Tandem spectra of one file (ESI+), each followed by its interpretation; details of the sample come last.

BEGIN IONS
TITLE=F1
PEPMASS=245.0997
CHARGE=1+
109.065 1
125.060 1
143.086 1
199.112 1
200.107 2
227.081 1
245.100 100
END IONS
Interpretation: Ion formula C9H18NaO6+; adduct and structure open. This ion alone may not settle the call. Elutes at 2.9 min.

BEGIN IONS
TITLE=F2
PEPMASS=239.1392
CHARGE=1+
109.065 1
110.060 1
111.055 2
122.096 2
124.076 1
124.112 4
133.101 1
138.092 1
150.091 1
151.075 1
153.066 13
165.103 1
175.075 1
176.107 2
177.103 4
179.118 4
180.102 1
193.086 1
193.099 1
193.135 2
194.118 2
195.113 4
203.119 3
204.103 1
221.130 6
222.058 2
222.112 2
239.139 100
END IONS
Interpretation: C12H19N2O3+; most likely C12H18N2O3 as [M+H]+. No structure assigned. Estimated probability 0.78. Elutes at 2.9 min.
Assigned peaks: 239.139: C12H19N2O3+ precursor; 222.112: C12H16NO3+ loss of NH3; 204.103: C12H14NO2+ loss of H2O + NH3; 203.119: C12H15N2O+ loss of 2 H2O; 195.113: C10H15N2O2+ loss of C2H4O; 194.118: C11H16NO2+ loss of CH3NO; 193.135: C11H17N2O+ loss of CH2O2; 193.086: C11H13O3+ loss of CH6N2; 180.102: C10H14NO2+ loss of C2H5NO; 179.118: C10H15N2O+ loss of C2H4O2; 177.103: C10H13N2O+ loss of C2H6O2; 176.107: C11H14NO+ loss of CH5NO2; 175.075: C11H11O2+ loss of CH8N2O; 165.103: C9H13N2O+ loss of C3H6O2; 153.066: C7H9N2O2+ loss of C5H10O; 151.075: C9H11O2+ loss of C3H8N2O; 150.091: C9H12NO+ loss of C3H7NO2; 138.092: C8H12NO+ loss of C4H7NO2; 133.101: C10H13+ loss of C2H6N2O3; 124.112: C8H14N+ loss of C4H5NO3; 124.076: C7H10NO+ loss of C5H9NO2; 122.096: C8H12N+ loss of C4H7NO3; 111.055: C5H7N2O+ loss of C7H12O2; 110.060: C6H8NO+ loss of C6H11NO2; 109.065: C7H9O+ loss of C5H10N2O2

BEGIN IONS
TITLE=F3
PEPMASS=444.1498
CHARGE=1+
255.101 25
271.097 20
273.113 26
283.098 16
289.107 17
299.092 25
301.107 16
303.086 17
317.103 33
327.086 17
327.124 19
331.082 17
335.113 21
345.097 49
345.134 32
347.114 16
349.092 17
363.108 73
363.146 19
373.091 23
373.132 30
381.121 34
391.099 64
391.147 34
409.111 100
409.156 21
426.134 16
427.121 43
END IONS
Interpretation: Ion formula C19H26NO11+; adduct and structure open. Estimated probability 1.00. Elutes at 2.9 min.
Assigned peaks: 391.147: C16H25NO10+•; 363.108: C18H19O8+ loss of CH7NO3; 349.092: C17H17O8+ loss of C2H9NO3; 347.114: C18H19O7+ loss of CH7NO4; 345.097: C18H17O7+ loss of CH9NO4; 335.113: C17H19O7+ loss of C2H7NO4; 331.082: C17H15O7+ loss of C2H11NO4; 327.086: C18H15O6+ loss of CH11NO5; 317.103: C17H17O6+ loss of C2H9NO5; 303.086: C16H15O6+ loss of C3H11NO5; 301.107: C17H17O5+ loss of C2H9NO6; 299.092: C17H15O5+ loss of C2H11NO6; 289.107: C16H17O5+ loss of C3H9NO6; 283.098: C17H15O4+ loss of C2H11NO7; 273.113: C16H17O4+ loss of C3H9NO7; 271.097: C16H15O4+ loss of C3H11NO7; 255.101: C16H15O3+ loss of C3H11NO8

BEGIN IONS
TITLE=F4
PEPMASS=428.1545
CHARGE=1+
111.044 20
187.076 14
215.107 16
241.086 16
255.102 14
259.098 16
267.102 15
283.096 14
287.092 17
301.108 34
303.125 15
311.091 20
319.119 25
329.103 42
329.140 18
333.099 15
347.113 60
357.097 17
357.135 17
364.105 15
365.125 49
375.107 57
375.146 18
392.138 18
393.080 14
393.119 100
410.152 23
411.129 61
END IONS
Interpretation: Mass differences fit NH3 to 411.129, H2O + NH3 to 393.119. Fragments with one fitting formula: 111.044 C6H7O2+. Formula candidates: C19H26NO10+ (70% of fragment height). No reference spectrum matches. Elutes at 2.9 min.

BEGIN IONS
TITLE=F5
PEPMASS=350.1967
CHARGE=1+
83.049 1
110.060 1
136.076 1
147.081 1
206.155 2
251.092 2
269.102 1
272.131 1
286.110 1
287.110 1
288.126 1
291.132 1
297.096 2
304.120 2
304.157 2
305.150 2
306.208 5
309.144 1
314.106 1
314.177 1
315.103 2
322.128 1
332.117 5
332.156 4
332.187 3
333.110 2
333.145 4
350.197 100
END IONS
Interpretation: Likely metal adduct ion. Estimated probability 0.60. Elutes at 2.9 min.

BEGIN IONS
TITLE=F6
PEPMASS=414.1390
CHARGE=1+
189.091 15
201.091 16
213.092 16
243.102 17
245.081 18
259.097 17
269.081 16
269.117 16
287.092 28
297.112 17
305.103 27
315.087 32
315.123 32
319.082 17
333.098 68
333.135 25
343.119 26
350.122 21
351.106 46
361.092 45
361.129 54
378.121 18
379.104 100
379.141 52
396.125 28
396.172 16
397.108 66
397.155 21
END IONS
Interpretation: C18H24NO10+; most likely C18H20O10 as [M+NH4]+. No structure assigned. Estimated probability 0.88. Elutes at 2.9 min.
Assigned peaks: 379.104: C18H19O9+ loss of H2O + NH3; 361.092: C18H17O8+ loss of 2 H2O + NH3; 350.122: C14H22O10+•; 333.098: C17H17O7+ loss of CH7NO3; 319.082: C16H15O7+ loss of C2H9NO3; 315.087: C17H15O6+ loss of CH9NO4; 305.103: C16H17O6+ loss of C2H7NO4; 287.092: C16H15O5+ loss of C2H9NO5; 269.117: C17H17O3+ loss of CH7NO7; 269.081: C16H13O4+ loss of C2H11NO6; 259.097: C15H15O4+ loss of C3H9NO6; 245.081: C14H13O4+ loss of C4H11NO6; 243.102: C15H15O3+ loss of C3H9NO7; 213.092: C14H13O2+; 201.091: C13H13O2+; 189.091: C12H13O2+

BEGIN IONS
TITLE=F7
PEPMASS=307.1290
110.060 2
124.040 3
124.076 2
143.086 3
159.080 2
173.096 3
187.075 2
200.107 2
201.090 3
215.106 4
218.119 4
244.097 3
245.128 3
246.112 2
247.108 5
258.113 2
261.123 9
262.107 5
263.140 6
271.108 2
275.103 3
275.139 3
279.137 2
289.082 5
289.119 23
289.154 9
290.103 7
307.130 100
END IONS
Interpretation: Ion formula probably C15H19N2O5+. Estimated probability 0.85. Elutes at 2.9 min.
Assigned peaks: 307.130: C15H19N2O5+ precursor; 290.103: C15H16NO5+ loss of NH3; 289.119: C15H17N2O4+ loss of H2O; 275.103: C14H15N2O4+ loss of CH4O; 271.108: C15H15N2O3+ loss of 2 H2O; 263.140: C14H19N2O3+ loss of CO2; 262.107: C14H16NO4+ loss of CH3NO; 247.108: C13H15N2O3+ loss of C2H4O2; 246.112: C14H16NO3+ loss of CH3NO2; 245.128: C14H17N2O2+ loss of CH2O3; 244.097: C14H14NO3+ loss of CH5NO2; 218.119: C13H16NO2+ loss of C2H3NO3; 215.106: C14H15O2+ loss of CH4N2O3; 200.107: C13H14NO+ loss of C2H5NO4; 187.075: C12H11O2+ loss of C3H8N2O3; 173.096: C12H13O+ loss of C3H6N2O4; 159.080: C11H11O+ loss of C4H8N2O4; 143.086: C11H11+ loss of C4H8N2O5; 124.076: C7H10NO+ loss of C8H9NO4; 124.040: C6H6NO2+ loss of C9H13NO3; 110.060: C6H8NO+ loss of C9H11NO4

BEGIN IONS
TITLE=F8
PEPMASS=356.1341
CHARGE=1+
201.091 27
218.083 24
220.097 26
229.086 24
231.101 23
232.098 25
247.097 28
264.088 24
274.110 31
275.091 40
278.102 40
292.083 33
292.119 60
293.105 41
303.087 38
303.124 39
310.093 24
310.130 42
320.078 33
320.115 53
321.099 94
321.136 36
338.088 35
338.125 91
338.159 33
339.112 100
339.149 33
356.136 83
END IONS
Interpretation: Ion formula probably C16H22NO8+. Elutes at 2.9 min.

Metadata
Source given for the study: environmental samples
MS platform: Q Exactive
Material: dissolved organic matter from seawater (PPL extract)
Extract: solid phase extraction (PPL), methanol
Method: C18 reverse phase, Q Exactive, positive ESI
Title: Lab ETNP 2017 and 2018
Tags: DOM, marine metabolomes
